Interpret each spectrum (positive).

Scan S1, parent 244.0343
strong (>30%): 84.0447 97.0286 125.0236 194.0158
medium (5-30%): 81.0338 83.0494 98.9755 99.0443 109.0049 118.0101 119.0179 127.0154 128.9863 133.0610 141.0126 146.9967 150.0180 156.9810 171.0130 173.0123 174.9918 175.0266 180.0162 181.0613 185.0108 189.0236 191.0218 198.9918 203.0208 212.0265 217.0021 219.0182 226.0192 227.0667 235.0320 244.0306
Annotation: By mass alone: 125.0236 C6H5O3+, 97.0286 C5H5O2+, 81.0338 C5H5O+. RT = 2.5 min

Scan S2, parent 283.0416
strong (>30%): 162.0223 [C5H8NO3S+]
medium (5-30%): 74.0063 [C2H4NS+] 74.0604 [C3H8NO+] 116.0167 [C4H6NOS+] 120.0116 [C3H6NO2S+] 120.9956 [C3H5O3S+] 122.0272 [C3H8NO2S+] 153.9995 [C3H8NO2S2+] 164.0379 [C5H10NO3S+] 237.0368 [C7H13N2O3S2+ (loss of CH2O2)] 241.0317 [C6H13N2O4S2+ (loss of C2H2O)] 283.0418 [C8H15N2O5S2+ (precursor)]
weak (<5%): 74.0240 [C2H4NO2+] 88.0395 [C3H6NO2+] 151.9837 177.9996 [C5H8NO2S2+]
Annotation: [M+H]+ of C8H14N2O5S2, probably n-monoacetylcystine, CC(=O)NC(CSSCC(N)C(=O)O)C(=O)O. Class: Carboxylic acids and derivatives. Estimated probability 0.74. RT = 2.6 min.
Structure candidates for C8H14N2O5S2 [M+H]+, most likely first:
- 0.74 n-monoacetylcystine, CC(=O)NC(CSSCC(N)C(=O)O)C(=O)O
- 0.26 other

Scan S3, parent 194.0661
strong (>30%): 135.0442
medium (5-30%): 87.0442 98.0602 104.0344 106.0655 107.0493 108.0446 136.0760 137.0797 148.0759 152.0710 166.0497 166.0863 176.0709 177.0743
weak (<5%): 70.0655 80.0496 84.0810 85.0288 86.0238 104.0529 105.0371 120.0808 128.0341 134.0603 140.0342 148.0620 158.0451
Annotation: Best ion formula, uncertain: C6H12NO6+. Another ion of the same compound would help confirm this. RT = 2.6 min

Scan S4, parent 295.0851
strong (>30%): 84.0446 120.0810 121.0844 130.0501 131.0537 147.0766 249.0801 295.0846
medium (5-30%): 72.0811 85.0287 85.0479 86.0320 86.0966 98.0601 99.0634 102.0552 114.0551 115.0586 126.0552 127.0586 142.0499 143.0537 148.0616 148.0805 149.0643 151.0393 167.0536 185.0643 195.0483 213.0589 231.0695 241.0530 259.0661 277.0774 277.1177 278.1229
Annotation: Precursor loses CH2O2 to 249.0801, CH2O2 + H2O to 231.0695. By mass alone: 142.0499 C6H8NO3+, 130.0501 C5H8NO3+, 126.0552 C6H8NO2+, 120.0810 C8H10N+, 114.0551 C5H8NO2+, 102.0552 C4H8NO2+, 98.0601 C5H8NO+, 86.0966 C5H12N+, 85.0287 C4H5O2+, 84.0446 C4H6NO+, 72.0811 C4H10N+. Possible markers: 120.0810 (phenylalanine immonium), 84.0446 (glutamate or glutamine fragment). RT = 2.7 min

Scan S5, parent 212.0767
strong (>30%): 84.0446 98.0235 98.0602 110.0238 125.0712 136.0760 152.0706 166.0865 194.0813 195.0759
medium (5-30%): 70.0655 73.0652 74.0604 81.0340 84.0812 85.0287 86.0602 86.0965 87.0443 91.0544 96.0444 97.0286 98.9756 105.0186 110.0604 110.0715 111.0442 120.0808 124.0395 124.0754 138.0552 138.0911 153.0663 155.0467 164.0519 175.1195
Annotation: Composition C6H14NO7+; not identified further. Another ion of the same compound would help confirm this. RT = 2.7 min

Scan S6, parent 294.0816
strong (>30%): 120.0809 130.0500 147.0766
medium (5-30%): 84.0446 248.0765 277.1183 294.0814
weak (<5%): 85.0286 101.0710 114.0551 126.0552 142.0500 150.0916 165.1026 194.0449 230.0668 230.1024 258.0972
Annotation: By mass alone: 147.0766 C5H11N2O3+, 130.0500 C5H8NO3+, 84.0446 C4H6NO+. Possible markers: 84.0446 (glutamate or glutamine fragment). RT = 2.7 min

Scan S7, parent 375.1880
strong (>30%): 83.0606 [C4H7N2+] 84.0446 [C4H6NO+] 86.0966 [C5H12N+] 134.0449 [C4H8NO4+] 196.1447 [C10H18N3O+] 197.1286 [C10H17N2O2+] 357.1773 [C15H25N4O6+ (loss of H2O)]
medium (5-30%): 74.0240 [C2H4NO2+] 84.0810 [C5H10N+] 88.0394 [C3H6NO2+] 101.0711 [C4H9N2O+] 102.0551 [C4H8NO2+] 116.0344 [C4H6NO3+] 129.0660 [C5H9N2O2+] 141.0659 [C6H9N2O2+] 147.0766 [C5H11N2O3+] 152.1071 [C9H14NO+] 159.0919 [C10H11N2+] 214.1553 [C10H20N3O2+] 224.1397 [C11H18N3O2+] 225.1236 [C11H17N2O3+] 228.1348 [C10H18N3O3+] 242.1503 [C11H20N3O3+] 262.1031 [C9H16N3O6+]
weak (<5%): 70.0655 72.0812 [C4H10N+] 87.0556 130.0500 [C5H8NO3+] 130.0860 [C6H12NO2+] 132.0810 169.1334 183.1129 [C9H15N2O2+] 185.0554 375.1888 [C15H27N4O7+ (precursor)]
Annotation: [M+H]+ of C15H26N4O7; a weak lead is Leu-Asp-Gln, CC(C)CC(N)C(=O)NC(CC(=O)O)C(=O)NC(CCC(N)=O)C(=O)O or something close to it. Estimated probability 0.52. RT = 2.8 min

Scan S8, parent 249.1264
strong (>30%): 72.0811 [C4H10N+] 120.0809 [C8H10N+]
medium (5-30%): 86.0965 [C5H12N+] 104.0529 [C4H10NS+] 130.0500 [C5H8NO3+] 133.0319 [C5H9O2S+] 150.0585 [C5H12NO2S+ (loss of C5H9NO)] 249.1267 [C10H21N2O3S+ (precursor)]
weak (<5%): 84.0446
Annotation: [M+H]+ of C10H20N2O3S; a weak lead is CSCCC(NC(=O)C(N)C(C)C)C(=O)O or something close to it. Class: Carboxylic acids and derivatives. Estimated probability 0.64. RT = 2.9 min.
Structure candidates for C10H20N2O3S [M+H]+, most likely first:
- 0.64 CSCCC(NC(=O)C(N)C(C)C)C(=O)O
- 0.36 other

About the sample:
Source: Solanum lycopersicum
MS platform: Q Exactive
Preparation in this study: Extraction with methanol-water (1:1), amitriptyline internal standard, Scherzo column, Q Exactive, positive electrospray ionization.
Extract: methanol-water (1:1)
Method: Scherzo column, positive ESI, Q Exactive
Material: Locular Tissue
Title: Tomato Endophyte Positive Mode
Repository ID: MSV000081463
